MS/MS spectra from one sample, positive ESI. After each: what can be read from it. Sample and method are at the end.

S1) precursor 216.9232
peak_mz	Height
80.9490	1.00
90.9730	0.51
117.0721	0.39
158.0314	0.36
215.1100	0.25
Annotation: Probably not a sample metabolite as such: salt cluster ion, C2H2O4ClNa4+. This scan alone may not settle the call. Estimated probability 0.95. RT = 9.9 min

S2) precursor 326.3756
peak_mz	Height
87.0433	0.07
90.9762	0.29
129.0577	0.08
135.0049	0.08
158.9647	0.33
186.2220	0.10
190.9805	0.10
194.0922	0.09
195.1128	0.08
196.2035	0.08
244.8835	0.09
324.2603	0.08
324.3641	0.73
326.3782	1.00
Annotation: Tentative composition C22H48N+. This scan alone may not settle the call. RT = 9.9 min

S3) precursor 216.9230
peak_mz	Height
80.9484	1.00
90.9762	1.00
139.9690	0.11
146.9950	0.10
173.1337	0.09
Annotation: Probably not a sample metabolite as such: salt cluster ion, C2O2ClF3Na3+. This scan alone may not settle the call. Estimated probability 0.95. RT = 9.9 min

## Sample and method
Species named by the depositors: Homo sapiens
Acquired on: maXis
Study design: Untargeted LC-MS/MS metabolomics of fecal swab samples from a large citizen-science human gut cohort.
Title: AmericanGut3K dataset
